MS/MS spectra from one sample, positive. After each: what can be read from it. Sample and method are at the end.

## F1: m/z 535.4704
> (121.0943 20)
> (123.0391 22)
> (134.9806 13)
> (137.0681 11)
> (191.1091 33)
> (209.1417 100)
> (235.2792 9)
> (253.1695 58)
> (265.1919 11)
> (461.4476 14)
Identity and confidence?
The ion is C34H63O4+. This scan alone may not settle the call. Much of the strong signal is not assigned to this ion. RT = 1062 s

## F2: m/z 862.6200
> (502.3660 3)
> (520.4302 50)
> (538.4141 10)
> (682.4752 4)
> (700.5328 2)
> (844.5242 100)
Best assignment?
The ion is C46H88NO13+. This scan alone may not settle the call. Much of the strong signal is not assigned to this ion. RT = 1078 s

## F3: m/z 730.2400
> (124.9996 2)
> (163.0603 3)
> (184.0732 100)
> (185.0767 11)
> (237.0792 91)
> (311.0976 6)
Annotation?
Tentative formulas, best first: C27H45N3O18P+ (score 0.08, explains 100%). RT = 1092 s

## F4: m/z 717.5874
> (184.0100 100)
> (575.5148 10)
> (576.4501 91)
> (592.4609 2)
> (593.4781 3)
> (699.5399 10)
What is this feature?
Tentative composition C40H82N2O6P+. This scan alone may not settle the call. RT = 1147 s

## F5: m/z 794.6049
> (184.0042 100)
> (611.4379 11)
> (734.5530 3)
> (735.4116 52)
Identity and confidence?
Tentative composition C46H85NO7P+. This scan alone may not settle the call. RT = 1180 s

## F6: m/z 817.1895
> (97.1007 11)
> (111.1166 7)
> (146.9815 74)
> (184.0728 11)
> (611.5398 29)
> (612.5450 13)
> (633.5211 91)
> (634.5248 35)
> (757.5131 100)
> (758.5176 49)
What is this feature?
Small ions: 111.1166 C8H15+, 97.1007 C7H13+. RT = 1180 s

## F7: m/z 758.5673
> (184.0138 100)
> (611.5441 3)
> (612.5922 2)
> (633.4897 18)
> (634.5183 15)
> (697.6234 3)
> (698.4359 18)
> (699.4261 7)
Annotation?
Tentative composition C42H81NO8P+. This scan alone may not settle the call. RT = 1189 s

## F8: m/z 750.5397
> (266.2477 3)
> (361.2218 25)
> (364.2029 78) "C20H31NO3P+"
> (387.2276 42) "C20H36O5P+"
> (390.2100 100)
> (609.4221 7)
> (732.4130 21)
Best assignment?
Tentatively the lipid PE 38:4 (C43H78NO8P, [M+H-H2O]+). RT = 1196 s

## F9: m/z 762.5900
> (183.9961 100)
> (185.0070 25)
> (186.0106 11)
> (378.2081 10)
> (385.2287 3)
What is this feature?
Tentative composition C42H83NO8P+. What was isolated is the M+2 isotope of that ion. RT = 1218 s

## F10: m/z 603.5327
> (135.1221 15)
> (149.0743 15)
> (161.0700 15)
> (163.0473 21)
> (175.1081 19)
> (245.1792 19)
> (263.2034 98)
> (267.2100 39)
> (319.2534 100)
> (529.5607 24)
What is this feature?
The ion is C39H71O4+. This scan alone may not settle the call. Much of the strong signal is not assigned to this ion. RT = 1257 s

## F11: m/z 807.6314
> (146.9816 11) "C2H5NaO4P+"
> (584.5757 3)
> (602.5864 2)
> (624.5681 100)
> (748.5600 41) "C42H80NNaO6P+"
> (807.6359 4) "precursor"
What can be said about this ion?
Tentatively the lipid SM 40:2;O2 (C45H89N2O6P, [M+Na]+). RT = 1326 s

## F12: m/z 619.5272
> (95.0852 35) "C7H11+"
> (97.1009 23) "C7H13+"
> (109.1010 32) "C8H13+"
> (121.1010 24) "C9H13+"
> (123.1167 23) "C9H15+"
> (135.1168 22) "C10H15+"
> (527.4817 79) "C36H63O2+"
> (545.4925 79) "C36H65O3+"
> (601.5189 53) "C39H69O4+"
> (619.5294 100) "precursor"
Identity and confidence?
Tentative composition C39H71O5+. RT = 1337 s

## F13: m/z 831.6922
> (184.0468 100) "C7H8N2O4+•"
> (184.7962 2)
> (813.6765 6)
What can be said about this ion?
Likely formula C47H95N2O7P ([M+H]+, ion C47H96N2O7P+). This scan alone may not settle the call. RT = 1340 s

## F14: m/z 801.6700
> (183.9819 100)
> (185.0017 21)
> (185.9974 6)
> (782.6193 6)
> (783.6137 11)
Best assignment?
Tentative composition C46H92N2O6P+. What was isolated is the M+2 isotope of that ion. RT = 1360 s

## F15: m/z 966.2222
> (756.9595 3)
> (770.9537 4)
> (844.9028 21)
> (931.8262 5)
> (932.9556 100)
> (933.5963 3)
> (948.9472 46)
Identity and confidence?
Likely siloxane background ion. This scan alone may not settle the call. RT = 1388 s

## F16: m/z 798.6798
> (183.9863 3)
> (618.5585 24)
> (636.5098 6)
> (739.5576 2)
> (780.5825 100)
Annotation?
The ion is C47H92NO8+. This scan alone may not settle the call. Much of the strong signal is not assigned to this ion. RT = 1428 s

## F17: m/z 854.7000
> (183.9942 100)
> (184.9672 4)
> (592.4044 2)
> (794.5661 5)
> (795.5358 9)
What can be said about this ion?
Tentative composition C50H97NO7P+. This scan alone may not settle the call. RT = 1429 s

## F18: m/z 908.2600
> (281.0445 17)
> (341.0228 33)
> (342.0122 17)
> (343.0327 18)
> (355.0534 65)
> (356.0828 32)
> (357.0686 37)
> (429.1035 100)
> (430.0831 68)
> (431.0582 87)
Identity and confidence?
Likely siloxane background ion. This scan alone may not settle the call. RT = 1430 s

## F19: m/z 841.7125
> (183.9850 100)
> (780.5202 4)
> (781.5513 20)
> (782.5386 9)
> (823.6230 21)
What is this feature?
The ion is C49H98N2O6P+. This scan alone may not settle the call. Much of the strong signal is not assigned to this ion. RT = 1437 s

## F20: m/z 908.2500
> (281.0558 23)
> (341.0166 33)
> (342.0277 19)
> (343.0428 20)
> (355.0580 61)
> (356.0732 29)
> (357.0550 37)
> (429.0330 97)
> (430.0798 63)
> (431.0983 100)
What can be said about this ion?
Likely siloxane background ion. This scan alone may not settle the call. RT = 1439 s

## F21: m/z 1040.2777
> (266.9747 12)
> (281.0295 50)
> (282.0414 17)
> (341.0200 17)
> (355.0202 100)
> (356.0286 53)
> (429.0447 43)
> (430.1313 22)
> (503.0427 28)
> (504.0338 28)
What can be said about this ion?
Likely siloxane background ion. This scan alone may not settle the call. RT = 1480 s

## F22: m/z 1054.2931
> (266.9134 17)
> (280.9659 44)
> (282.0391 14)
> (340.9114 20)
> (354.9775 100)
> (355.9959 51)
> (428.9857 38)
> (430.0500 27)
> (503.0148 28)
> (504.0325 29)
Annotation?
Likely siloxane background ion. This scan alone may not settle the call. RT = 1498 s

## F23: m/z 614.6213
> (264.2683 100) "C18H34N+"
> (614.6231 19) "precursor"
What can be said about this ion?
Tentatively the lipid Cer 42:1;O2 (C42H83NO3, [M+H-2H2O]+). RT = 1508 s

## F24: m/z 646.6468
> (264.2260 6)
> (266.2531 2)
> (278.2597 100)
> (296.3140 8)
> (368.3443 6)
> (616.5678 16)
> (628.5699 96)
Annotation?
The ion is C43H84NO2+. This scan alone may not settle the call. Much of the strong signal is not assigned to this ion. RT = 1518 s

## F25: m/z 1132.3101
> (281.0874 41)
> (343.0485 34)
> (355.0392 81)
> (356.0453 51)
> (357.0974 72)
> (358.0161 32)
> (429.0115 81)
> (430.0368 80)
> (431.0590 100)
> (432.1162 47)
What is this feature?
Likely siloxane background ion. This scan alone may not settle the call. RT = 1521 s

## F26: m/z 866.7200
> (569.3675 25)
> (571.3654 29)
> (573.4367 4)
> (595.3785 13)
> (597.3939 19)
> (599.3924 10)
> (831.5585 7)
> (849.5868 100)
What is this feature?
Tentative composition C55H96NO6+. Much of the strong signal is not assigned to this ion. RT = 1541 s

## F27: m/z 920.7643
> (311.2259 6)
> (573.4725 14) "C36H63NO4+•"
> (575.4814 100) "C40H63O2+"
> (599.4790 19)
> (601.4868 16) "C41H63NO2+•"
> (621.4615 8)
> (623.4556 15) "C39H61NO5+•"
> (625.4778 7)
> (647.4751 15)
> (903.6980 48)
What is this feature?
Tentative composition C59H102NO6+. RT = 1600 s

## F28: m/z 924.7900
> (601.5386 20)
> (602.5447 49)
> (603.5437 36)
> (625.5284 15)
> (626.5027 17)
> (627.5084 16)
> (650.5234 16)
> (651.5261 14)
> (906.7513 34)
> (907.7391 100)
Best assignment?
Tentative composition C59H104NO6+. What was isolated is the M+2 isotope of that ion. RT = 1614 s

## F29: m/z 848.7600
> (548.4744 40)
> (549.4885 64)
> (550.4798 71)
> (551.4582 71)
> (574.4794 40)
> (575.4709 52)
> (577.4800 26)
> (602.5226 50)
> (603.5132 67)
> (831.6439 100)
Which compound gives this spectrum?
Tentative composition C53H100NO6+. What was isolated is the M+2 isotope of that ion. RT = 1619 s

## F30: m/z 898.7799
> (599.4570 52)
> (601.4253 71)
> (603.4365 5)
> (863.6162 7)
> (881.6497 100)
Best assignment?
The ion is C57H104NO6+. This scan alone may not settle the call. Much of the strong signal is not assigned to this ion. RT = 1623 s

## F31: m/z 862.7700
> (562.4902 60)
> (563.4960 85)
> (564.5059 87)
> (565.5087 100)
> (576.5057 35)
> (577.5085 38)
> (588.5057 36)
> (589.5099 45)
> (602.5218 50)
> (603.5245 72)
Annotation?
Tentative composition C54H102NO6+. What was isolated is the M+2 isotope of that ion. RT = 1635 s

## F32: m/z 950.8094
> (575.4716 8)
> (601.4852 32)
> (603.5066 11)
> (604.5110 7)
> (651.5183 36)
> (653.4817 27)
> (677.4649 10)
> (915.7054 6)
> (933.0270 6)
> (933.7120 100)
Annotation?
Tentative composition C61H106NO6+. What was isolated is the M+2 isotope of that ion. RT = 1636 s

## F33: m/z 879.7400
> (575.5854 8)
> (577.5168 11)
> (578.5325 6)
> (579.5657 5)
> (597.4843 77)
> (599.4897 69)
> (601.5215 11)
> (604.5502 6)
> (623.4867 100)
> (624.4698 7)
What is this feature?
The ion is C55H100NaO6+. This scan alone may not settle the call. RT = 1654 s

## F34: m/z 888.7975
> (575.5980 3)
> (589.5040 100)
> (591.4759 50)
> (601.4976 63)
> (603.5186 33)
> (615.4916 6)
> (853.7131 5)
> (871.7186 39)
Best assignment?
Tentative composition C56H106NO6+. This scan alone may not settle the call. Much of the strong signal is not assigned to this ion. RT = 1658 s

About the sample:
Organism or sample type: Homo sapiens
MS platform: LTQ Velos ETD
Study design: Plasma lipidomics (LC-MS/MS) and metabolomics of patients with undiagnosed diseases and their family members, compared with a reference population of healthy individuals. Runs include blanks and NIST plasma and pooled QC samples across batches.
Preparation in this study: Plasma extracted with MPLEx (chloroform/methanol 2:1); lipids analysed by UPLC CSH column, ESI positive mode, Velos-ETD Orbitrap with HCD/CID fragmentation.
Material: blood plasma
Clinical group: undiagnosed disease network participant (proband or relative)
Method: LC-MS/MS lipidomics, positive mode
Project: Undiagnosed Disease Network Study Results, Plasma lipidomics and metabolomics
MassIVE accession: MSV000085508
